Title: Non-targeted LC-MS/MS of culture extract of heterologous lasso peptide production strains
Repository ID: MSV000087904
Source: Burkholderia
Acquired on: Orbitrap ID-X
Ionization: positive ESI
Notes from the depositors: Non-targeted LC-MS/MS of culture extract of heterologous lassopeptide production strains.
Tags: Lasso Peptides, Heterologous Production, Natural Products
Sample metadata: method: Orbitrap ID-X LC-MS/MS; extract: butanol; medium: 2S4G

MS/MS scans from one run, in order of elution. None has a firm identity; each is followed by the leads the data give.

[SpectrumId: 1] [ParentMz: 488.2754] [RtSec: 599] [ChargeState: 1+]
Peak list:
76.039=68 [C2H6NO2+] 120.966=55 132.102=100 [C6H14NO2+]
164.008=58 [C2H8NNaO4P+] 175.148=22 [C13H19+] 321.258=39
325.274=80 [C20H37O3+] 339.269=49 354.301=31 [C21H40NO3+]
470.370=29
ID: C22H44NNaO7P+; most likely C22H44NO7P as [M+Na]+. No structure assigned. Likely class: Glycerophospholipids. This scan alone may not settle the call. (p = 0.91)

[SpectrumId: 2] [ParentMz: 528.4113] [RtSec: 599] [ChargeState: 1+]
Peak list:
71.085=20 [C5H11+] 83.085=5 [C6H11+] 85.101=21 [C6H13+]
89.060=100 [C4H9O2+] 117.091=5 [C6H13O2+] 133.086=62 [C6H13O3+]
177.112=14 [C8H17O4+] 327.203=6 371.230=10
511.385=6 [C26H55O9+]
ID: Likely CCCCCCCCCCOCCOCCOCCOCCOCCOCCOCCOCCO or a close isomer (C26H54O9, [M+NH4]+). Likely class: Organooxygen compounds. (p = 0.70).
Structure candidates for C26H54O9 [M+NH4]+, most likely first: CCCCCCCCCCOCCOCCOCCOCCOCCOCCOCCOCCO (70%) | other (30%)

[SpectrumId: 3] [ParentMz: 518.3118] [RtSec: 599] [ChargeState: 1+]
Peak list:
98.060=88 [C5H8NO+] 110.096=32 [C7H12N+] 128.107=35 [C7H14NO+]
145.101=21 [C11H13+] 154.086=51 [C8H12NO2+] 159.117=20 [C12H15+]
180.139=22 [C11H18NO+] 268.155=20 [C14H22NO4+] 356.259=24 [C23H34NO2+]
458.291=100 [C27H40NO5+]
ID: C29H44NO7+; most likely C29H43NO7 as [M+H]+. No structure assigned. (p = 0.77)

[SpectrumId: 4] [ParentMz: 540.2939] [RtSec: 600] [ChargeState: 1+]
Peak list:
89.060=88 98.060=7 [C5H8NO+] 133.086=67
177.112=11 197.190=22 [C13H25O+] 239.149=5 [C10H23O6+]
327.202=52 410.231=9 480.272=100 [C27H39NNaO5+]
540.294=52 [precursor]
ID: C29H43NNaO7+; most likely C29H43NO7 as [M+Na]+. No structure assigned. This ion alone may not settle the call. (p = 0.74)

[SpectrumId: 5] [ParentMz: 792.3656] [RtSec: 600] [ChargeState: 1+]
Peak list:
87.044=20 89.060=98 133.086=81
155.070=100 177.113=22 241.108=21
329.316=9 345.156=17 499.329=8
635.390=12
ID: Low-mass fragments fit 155.070 C8H11O3+, 133.086 C6H13O3+, 89.060 C4H9O2+, 87.044 C4H7O2+. Commonly read as 133.086 (polyethylene glycol unit), 89.060 (polyethylene glycol unit), though other structures fit.

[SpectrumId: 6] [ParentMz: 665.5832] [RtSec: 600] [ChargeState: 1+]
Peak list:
115.086=100 [C5H11N2O+] 116.070=10 [C5H10NO2+] 237.222=3
333.290=9 [C21H37N2O+] 351.301=36 [C21H39N2O2+] 352.284=11 [C21H38NO3+]
369.311=23 [C21H41N2O3+] 387.322=4 411.360=4
665.581=22 [precursor]
ID: [M+H]+ of C40H76N2O5; a weak lead is CCCCCCCCCC=CCCCCCCCC(=O)OC(CCCCCCCC)CCCCCCC(=O)NC(CCCN)C(=O)O or something close to it. Likely class: Carboxylic acids and derivatives. (p = 0.52).
Structure candidates for C40H76N2O5 [M+H]+, most likely first: CCCCCCCCCCCCCC(CC(=O)NC(CCCN)C(=O)O)OC(=O)CCCCCCCCCC1CC1CCCCCC (28%) | CCCCCCCCCC=CCCCCCCCC(=O)OC(CCCCCCCC)CCCCCCC(=O)NC(CCCN)C(=O)O (15%) | other (57%)

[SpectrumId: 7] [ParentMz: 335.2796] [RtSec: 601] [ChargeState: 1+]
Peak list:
69.070=4 71.085=34 [C5H11+] 73.065=3
81.070=3 83.085=6 [C6H11+] 85.101=26 [C6H13+]
89.060=100 133.086=28 151.097=4
195.123=13 [C8H19O5+]
ID: [M+H]+ of C18H38O5; a weak lead is 2-[2-[2-(2-decoxyethoxy)ethoxy]ethoxy]ethanol, CCCCCCCCCCOCCOCCOCCOCCO or something close to it. Likely class: Organooxygen compounds. (p = 0.68).
Structure candidates for C18H38O5 [M+H]+, most likely first: 2-[2-[2-(2-decoxyethoxy)ethoxy]ethoxy]ethanol, CCCCCCCCCCOCCOCCOCCOCCO (68%) | other (32%)

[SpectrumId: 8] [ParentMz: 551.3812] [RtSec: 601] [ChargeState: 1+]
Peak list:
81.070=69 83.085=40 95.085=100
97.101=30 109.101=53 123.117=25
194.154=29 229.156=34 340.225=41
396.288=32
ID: Low-mass fragments fit 123.117 C9H15+, 109.101 C8H13+, 97.101 C7H13+, 95.085 C7H11+, 83.085 C6H11+, 81.070 C6H9+. Formula candidates: C29H51N4O6+ (score 0.24, explains 97%).

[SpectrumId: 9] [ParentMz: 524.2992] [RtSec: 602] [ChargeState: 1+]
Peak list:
89.060=28 95.085=14 [C7H11+] 98.060=14 [C5H8NO+]
133.086=17 352.191=29 [C22H26NO3+] 378.243=61 [C25H32NO2+]
400.251=11 422.233=100 [C26H32NO4+] 480.306=11
524.301=94 [precursor]
ID: Tentative composition C29H43NNaO6+. This ion alone may not settle the call. (p = 0.88)

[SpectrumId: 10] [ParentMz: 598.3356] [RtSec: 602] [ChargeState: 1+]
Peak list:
122.060=22 [C7H8NO+] 140.071=19 [C7H10NO2+] 158.081=32 [C7H12NO3+]
176.092=13 [C7H14NO4+] 220.037=12 [C7H11NO5P+] 276.063=4 [C10H15NO6P+]
294.074=5 [C10H17NO7P+] 325.274=100 [C20H37O3+] 526.291=12
544.302=11
ID: Tentative composition C27H53NO11P+. This ion alone may not settle the call. (p = 0.61)

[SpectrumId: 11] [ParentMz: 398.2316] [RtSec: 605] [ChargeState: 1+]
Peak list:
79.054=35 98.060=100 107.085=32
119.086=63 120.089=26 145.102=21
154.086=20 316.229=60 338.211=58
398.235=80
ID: Neutral losses: C2H4O2 to 338.211. Low-mass fragments fit 154.086 C8H12NO2+, 145.102 C11H13+, 119.086 C9H11+, 107.085 C8H11+, 98.060 C5H8NO+, 79.054 C6H7+.

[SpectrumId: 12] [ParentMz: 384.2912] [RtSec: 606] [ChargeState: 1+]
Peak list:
103.054=19 [C8H7+] 121.101=26 [C9H13+] 131.049=23 [C9H7O+]
170.996=25 185.011=40 192.175=26 [C13H22N+]
206.191=26 [C14H24N+] 286.182=51 298.182=20
384.292=100 [precursor]
ID: Composition C25H38NO2+; not identified further. (p = 0.90)

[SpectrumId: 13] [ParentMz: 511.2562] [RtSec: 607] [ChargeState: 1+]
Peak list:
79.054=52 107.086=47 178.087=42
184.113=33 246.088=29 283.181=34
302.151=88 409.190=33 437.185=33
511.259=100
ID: Low-mass fragments fit 107.086 C8H11+, 79.054 C6H7+. Formula candidates: C27H35N4O6+ (score 0.29, explains 95%).

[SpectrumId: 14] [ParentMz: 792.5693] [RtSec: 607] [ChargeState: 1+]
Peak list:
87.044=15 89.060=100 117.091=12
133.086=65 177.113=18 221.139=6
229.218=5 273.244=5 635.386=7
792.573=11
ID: Low-mass fragments fit 133.086 C6H13O3+, 117.091 C6H13O2+, 89.060 C4H9O2+, 87.044 C4H7O2+. Commonly read as 133.086 (polyethylene glycol unit), 89.060 (polyethylene glycol unit), though other structures fit.

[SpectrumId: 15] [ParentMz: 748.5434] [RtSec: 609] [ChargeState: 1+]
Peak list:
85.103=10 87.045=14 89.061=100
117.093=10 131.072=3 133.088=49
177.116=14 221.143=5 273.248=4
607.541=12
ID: Tentative composition C36H78NO14+.

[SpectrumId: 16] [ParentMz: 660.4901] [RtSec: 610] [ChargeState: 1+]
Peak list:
85.101=14 [C6H13+] 87.044=10 [C4H7O2+] 89.060=100 [C4H9O2+]
117.091=9 [C6H13O2+] 133.086=51 [C6H13O3+] 177.113=14 [C8H17O4+]
229.217=5 503.308=4
ID: [M+NH4]+ of C32H66O12; a weak lead is CCCCCCCCCCOCCOCCOCCOCCOCCOCCOCCOCCOCCOCCOCCO or something close to it. (p = 0.59).
Structure candidates for C32H66O12 [M+NH4]+, most likely first: CCCCCCCCCCOCCOCCOCCOCCOCCOCCOCCOCCOCCOCCOCCO (59%) | other (41%)

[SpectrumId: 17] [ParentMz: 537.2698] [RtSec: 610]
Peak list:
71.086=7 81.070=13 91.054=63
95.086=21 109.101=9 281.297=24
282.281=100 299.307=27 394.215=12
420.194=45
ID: Low-mass fragments fit 109.101 C8H13+, 95.086 C7H11+, 91.054 C7H7+, 81.070 C6H9+, 71.086 C5H11+. Commonly read as 91.054 (benzyl or tropylium), though other structures fit.

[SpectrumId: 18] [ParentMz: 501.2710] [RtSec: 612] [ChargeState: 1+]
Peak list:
201.139=11 [C13H17N2+] 284.127=15 [C17H18NO3+] 297.135=10 [C16H17N4O2+]
312.123=9 [C18H18NO4+] 341.186=24 [C20H25N2O3+] 359.196=13 [C20H27N2O4+]
385.176=23 [C21H25N2O5+] 399.203=100 [C21H27N4O4+] 415.259=23 [C24H35N2O4+]
458.265=15 [C25H36N3O5+]
ID: Tentative composition C26H37N4O6+. (p = 0.83)

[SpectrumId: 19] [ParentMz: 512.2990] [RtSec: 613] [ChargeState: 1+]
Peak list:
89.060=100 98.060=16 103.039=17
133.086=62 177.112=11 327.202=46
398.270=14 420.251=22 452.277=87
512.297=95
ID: Neutral losses: C2H4O2 to 452.277. Formula candidates: C23H47NO9P+ (score 0.54, explains 89%); C28H43NNaO6+ (score 0.14, explains 97%). If right, neutral C23H46NO9P, [M+H]+. Under C23H47NO9P+: fragment formulas: 452.277 C21H43NO7P+, 420.251 C20H39NO6P+, 177.112 C8H17O4+, 133.086 C6H13O3+, 103.039 C4H7O3+, 98.060 C5H8NO+, 89.060 C4H9O2+.

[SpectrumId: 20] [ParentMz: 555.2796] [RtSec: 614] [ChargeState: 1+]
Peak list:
87.044=6 [C4H7O2+] 89.059=100 103.039=11 [C4H7O3+]
133.085=62 177.112=14 283.176=4
327.202=7 337.135=5 371.228=36 [C17H31N4O5+]
454.214=13 [C28H28N3O3+]
ID: Tentative composition C29H39N4O7+. The call may need more than this one scan. (p = 0.53)

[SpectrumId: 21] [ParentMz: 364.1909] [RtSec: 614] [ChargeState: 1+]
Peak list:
69.070=10 [C5H9+] 81.070=10 [C6H9+] 91.054=12 [C7H7+]
107.049=100 [C7H7O+] 148.039=18 [C8H6NO2+] 199.113=10 [C14H15O+]
227.143=12 [C16H19O+] 240.140=12 346.182=11
364.194=46 [precursor]
ID: C23H26NO3+; most likely C23H25NO3 as [M+H]+. No structure assigned. (p = 0.82)

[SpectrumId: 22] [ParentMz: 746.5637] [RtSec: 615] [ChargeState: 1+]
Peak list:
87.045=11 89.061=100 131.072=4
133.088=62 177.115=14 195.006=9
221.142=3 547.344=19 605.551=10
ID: Tentative composition C37H80NO13+. This scan alone may not settle the call.

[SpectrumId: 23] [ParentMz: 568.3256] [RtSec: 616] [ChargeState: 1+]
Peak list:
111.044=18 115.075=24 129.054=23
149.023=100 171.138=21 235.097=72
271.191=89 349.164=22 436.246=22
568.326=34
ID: Low-mass fragments fit 171.138 C10H19O2+, 129.054 C6H9O3+, 115.075 C6H11O2+, 111.044 C6H7O2+. Formula candidates: C33H46NO7+ (score 0.11, explains 97%); C31H47NNaO7+ (score 0.09, explains 98%).

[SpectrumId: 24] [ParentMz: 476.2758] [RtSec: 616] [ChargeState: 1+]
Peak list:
89.059=17 [C4H9O2+] 120.965=19 133.086=12 [C6H13O3+]
176.992=12 [C3H7NaO5P+] 195.003=25 [C3H9NaO6P+] 208.110=11
263.173=100 313.274=59 [C19H37O3+] 415.223=25 [C19H37NaO6P+]
433.234=97 [C19H39NaO7P+]
ID: Composition C21H44NNaO7P+; not identified further. Likely class: Glycerophospholipids. (p = 0.93)

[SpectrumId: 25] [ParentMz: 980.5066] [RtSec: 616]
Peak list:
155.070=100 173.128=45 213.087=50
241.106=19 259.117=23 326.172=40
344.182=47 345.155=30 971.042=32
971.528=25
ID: Low-mass fragments fit 173.128 C8H17N2O2+, 155.070 C8H11O3+.

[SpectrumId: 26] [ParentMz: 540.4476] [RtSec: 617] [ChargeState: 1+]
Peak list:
87.044=4 [C4H7O2+] 89.060=100 133.086=70
149.023=10 177.112=11 197.190=6 [C13H25O+]
239.149=4 271.191=10 [C15H27O4+] 283.176=5 [C12H27O7+]
327.201=47 [C14H31O8+]
ID: [M+NH4]+ of C28H58O8; a weak lead is CCCCCCCCCCCCCCOCCOCCOCCOCCOCCOCCOCCO or something close to it. (p = 0.59).
Structure candidates for C28H58O8 [M+NH4]+, most likely first: CCCCCCCCCCCCCCOCCOCCOCCOCCOCCOCCOCCO (59%) | other (41%)

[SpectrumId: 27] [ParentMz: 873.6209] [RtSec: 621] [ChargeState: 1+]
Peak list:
209.133=6 [C16H17+] 319.242=15 [C24H31+] 337.252=40 [C24H33O+]
355.262=18 [C24H35O2+] 412.285=100 [C26H38NO3+] 430.295=7 [C26H40NO4+]
766.534=11 [C42H74N2O10+•] 784.545=13 802.557=11 [C47H78O10+•]
820.567=7
ID: [M+NH4]+ of C50H81NO10; a weak lead is CC(CCC(=O)OC1CCC2(C)C(C1)CC(O)C1C2CC(O)C2(C)C(C(C)CCC(=O)NCC(=O)O)CCC12)C1CCC2C3C(O)CC4CC(O)CCC4(C)C3CC(O)C12C or something close to it. (p = 0.52).
Structure candidates for C50H81NO10 [M+NH4]+, most likely first: CC(CCC(=O)OC1CCC2(C)C(C1)CC(O)C1C2CC(O)C2(C)C(C(C)CCC(=O)NCC(=O)O)CCC12)C1CCC2C3C(O)CC4CC(O)CCC4(C)C3CC(O)C12C (29%) | CC(CCC(=O)NCC(=O)OC1CCC2(C)C(C1)CC(O)C1C2CC(O)C2(C)C(C(C)CCC(=O)O)CCC12)C1CCC2C3C(O)CC4CC(O)CCC4(C)C3CC(O)C12C (23%) | other (48%)

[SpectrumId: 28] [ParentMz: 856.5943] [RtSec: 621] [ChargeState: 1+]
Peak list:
209.132=8 [C16H17+] 227.143=8 [C16H19O+] 319.242=19 [C24H31+]
337.252=40 [C24H33O+] 355.263=17 [C24H35O2+] 412.286=100 [C26H38NO3+]
430.297=6 [C26H40NO4+] 766.540=9 [C50H72NO5+] 784.553=10 [C50H74NO6+]
802.561=5 [C50H76NO7+]
ID: [M+H]+ of C50H81NO10; a weak lead is CC(CCC(=O)OC1CCC2(C)C(C1)CC(O)C1C2CC(O)C2(C)C(C(C)CCC(=O)NCC(=O)O)CCC12)C1CCC2C3C(O)CC4CC(O)CCC4(C)C3CC(O)C12C or something close to it. Likely class: Steroids and steroid derivatives. (p = 0.52).
Structure candidates for C50H81NO10 [M+H]+, most likely first: CC(CCC(=O)OC1CCC2(C)C(C1)CC(O)C1C2CC(O)C2(C)C(C(C)CCC(=O)NCC(=O)O)CCC12)C1CCC2C3C(O)CC4CC(O)CCC4(C)C3CC(O)C12C (30%) | CC(CCC(=O)NCC(=O)OC1CCC2(C)C(C1)CC(O)C1C2CC(O)C2(C)C(C(C)CCC(=O)O)CCC12)C1CCC2C3C(O)CC4CC(O)CCC4(C)C3CC(O)C12C (25%) | other (45%)

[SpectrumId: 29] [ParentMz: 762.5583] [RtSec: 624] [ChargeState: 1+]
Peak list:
87.044=15 [C4H7O2+] 89.060=100 [C4H9O2+] 131.070=5 [C6H11O3+]
133.086=88 [C6H13O3+] 175.097=4 177.112=21 [C8H17O4+]
221.139=6 [C10H21O5+] 309.192=3 591.362=30
762.566=8 [precursor]
ID: Tentative composition C37H80NO14+. Likely class: Organooxygen compounds. (p = 0.62).
Structure candidates for C37H76O14 [M+NH4]+, most likely first: CCCCCCCCCCCOCCOCCOCCOCCOCCOCCOCCOCCOCCOCCOCCOCCOCCO (49%) | other (51%)

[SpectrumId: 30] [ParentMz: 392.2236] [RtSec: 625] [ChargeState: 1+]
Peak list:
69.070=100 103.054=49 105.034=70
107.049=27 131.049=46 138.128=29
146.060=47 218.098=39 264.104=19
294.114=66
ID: Low-mass fragments fit 138.128 C9H16N+, 107.049 C7H7O+, 103.054 C8H7+, 69.070 C5H9+.
